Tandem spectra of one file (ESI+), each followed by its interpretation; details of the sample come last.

{"SpectrumId": "F1", "SelectedIonMz": 363.2897, "Z": "1+", "Mz": [363.290, 271.240, 205.195, 165.066, 135.117, 129.055, 127.995, 121.101, 113.071, 109.101, 107.085, 95.086, 93.070, 81.070, 79.054, 69.070, 67.054], "I": [100, 32, 18, 17, 28, 22, 23, 22, 16, 27, 28, 22, 28, 35, 21, 20, 23], "label": ["C23H39O3+ (precursor)", "", "C15H25+", "", "C10H15+", "C6H9O3+", "", "C9H13+", "", "C8H13+", "C8H11+", "C7H11+", "C7H9+", "C6H9+", "C6H7+", "C5H9+", "C5H7+"]}
Call: Tentative composition C23H39O3+. May be an in-source fragment.

{"SpectrumId": "F2", "SelectedIonMz": 892.6812, "Z": "1+", "Mz": [184.073], "I": [100], "label": ["C5H15NO4P+"]}
Call: Probably PC 44:5, C52H94NO8P, as [M+H]+. A better scan would help confirm this.

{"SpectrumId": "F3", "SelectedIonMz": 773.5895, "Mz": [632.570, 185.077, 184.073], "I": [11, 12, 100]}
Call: Composition C43H83NO8P+; not identified further. Likely class: Glycerophospholipids. The selected precursor is its M+1 isotope peak.

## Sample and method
Organism: Homo sapiens
Instrument: Thermo Q Exactive Orbitrap
Study design: Lipidomics of LNCaP AI prostate cancer cells, with THEM6 knockout clones studied against control cells. Runs are labelled T0, T1 and T7 across three independent experiments, and in positive and negative polarity.
Preparation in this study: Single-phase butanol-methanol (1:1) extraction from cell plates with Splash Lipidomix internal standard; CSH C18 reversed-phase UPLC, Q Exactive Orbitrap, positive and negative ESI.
This injection: extract: butanol-methanol (1:1); method: positive polarity, reversed-phase C18; strain: LNCaP AI; material: LNCaP AI cells
Dataset: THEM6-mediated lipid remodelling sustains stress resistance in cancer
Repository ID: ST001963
